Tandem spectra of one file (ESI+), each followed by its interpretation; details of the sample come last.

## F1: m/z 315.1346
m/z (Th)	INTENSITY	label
105.034	29.9	C7H5O+
114.950	9.6
140.107	5.6	C8H14NO+
149.060	100.0	C9H9O2+
154.128	8.1
161.103	10.0
170.902	8.2
175.904	6.9
206.137	5.8
223.905	6.6
269.151	7.3
269.894	6.7
274.895	5.6
276.892	7.2
289.905	5.9
296.361	7.1
298.364	8.4
309.918	6.6
Result: Ion formula probably C17H19N2O4+. Elutes at 14.6 min.

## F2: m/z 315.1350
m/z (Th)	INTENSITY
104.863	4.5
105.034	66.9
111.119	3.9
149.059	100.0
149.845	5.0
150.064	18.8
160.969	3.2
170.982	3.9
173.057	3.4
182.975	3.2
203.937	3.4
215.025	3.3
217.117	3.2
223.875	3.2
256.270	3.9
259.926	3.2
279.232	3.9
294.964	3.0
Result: Ranked ion formulas (unconfirmed): C17H19N2O4+ (score 0.51, explains 48%). If right, neutral C17H18N2O4, [M+H]+. Assuming C17H19N2O4+: fragment formulas: 149.059 C9H9O2+, 105.034 C7H5O+. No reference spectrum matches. Elutes at 16.3 min.

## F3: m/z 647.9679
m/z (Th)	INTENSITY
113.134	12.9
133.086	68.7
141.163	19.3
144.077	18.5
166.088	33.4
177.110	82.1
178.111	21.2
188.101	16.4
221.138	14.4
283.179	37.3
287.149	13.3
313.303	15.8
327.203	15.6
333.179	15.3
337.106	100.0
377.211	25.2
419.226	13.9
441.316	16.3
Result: Low-mass fragments fit 141.163 C10H21+, 113.134 C8H17+. No confident formula. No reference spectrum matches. Elutes at 13.4 min.

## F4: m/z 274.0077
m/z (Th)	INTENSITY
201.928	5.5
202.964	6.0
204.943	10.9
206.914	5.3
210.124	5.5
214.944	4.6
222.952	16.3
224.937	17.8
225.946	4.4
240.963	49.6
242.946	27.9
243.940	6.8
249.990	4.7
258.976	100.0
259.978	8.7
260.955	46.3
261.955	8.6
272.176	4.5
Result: Reads as inorganic or metal-containing ion. Elutes at 18.0 min.

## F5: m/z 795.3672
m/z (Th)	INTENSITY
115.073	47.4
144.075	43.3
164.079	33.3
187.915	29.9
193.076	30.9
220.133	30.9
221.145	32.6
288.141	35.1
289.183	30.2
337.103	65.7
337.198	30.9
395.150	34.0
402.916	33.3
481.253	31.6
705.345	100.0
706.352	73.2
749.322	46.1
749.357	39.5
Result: Neutral losses: CH2O2 to 749.357, C2H6O to 749.322. No confident formula. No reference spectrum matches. Elutes at 19.2 min.

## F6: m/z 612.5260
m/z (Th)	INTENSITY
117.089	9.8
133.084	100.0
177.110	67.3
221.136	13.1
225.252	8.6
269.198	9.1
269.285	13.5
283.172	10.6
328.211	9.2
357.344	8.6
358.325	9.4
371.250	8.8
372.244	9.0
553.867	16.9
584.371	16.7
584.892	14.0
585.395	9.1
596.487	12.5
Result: No confident formula. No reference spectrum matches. Elutes at 13.3 min.

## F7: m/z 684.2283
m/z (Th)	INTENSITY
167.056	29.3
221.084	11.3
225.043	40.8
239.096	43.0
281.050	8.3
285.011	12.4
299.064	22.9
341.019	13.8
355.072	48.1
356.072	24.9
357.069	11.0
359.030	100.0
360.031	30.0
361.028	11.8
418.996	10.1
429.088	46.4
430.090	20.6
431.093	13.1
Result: Reads as siloxane background ion. Elutes at 13.7 min.

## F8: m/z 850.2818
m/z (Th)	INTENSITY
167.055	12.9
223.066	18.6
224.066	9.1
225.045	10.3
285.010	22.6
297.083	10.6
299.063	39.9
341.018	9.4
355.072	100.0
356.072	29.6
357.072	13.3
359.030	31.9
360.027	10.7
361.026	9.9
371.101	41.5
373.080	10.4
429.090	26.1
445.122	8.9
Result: Reads as siloxane background ion. Elutes at 14.0 min.

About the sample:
Study organism: Colostethus panamansis
MS platform: maXis
Study design: Bacterial isolates cultured from the skin of Panamanian rocket frogs were extracted and profiled by LC-MS/MS to map metabolites onto a 3D frog model. Isolates come from dorsal and ventral body regions of four frogs. Controls include an R2A medium blank and pure compounds.
Run details: extract: ethyl acetate; medium: R2A broth; setting: ventral skin
Data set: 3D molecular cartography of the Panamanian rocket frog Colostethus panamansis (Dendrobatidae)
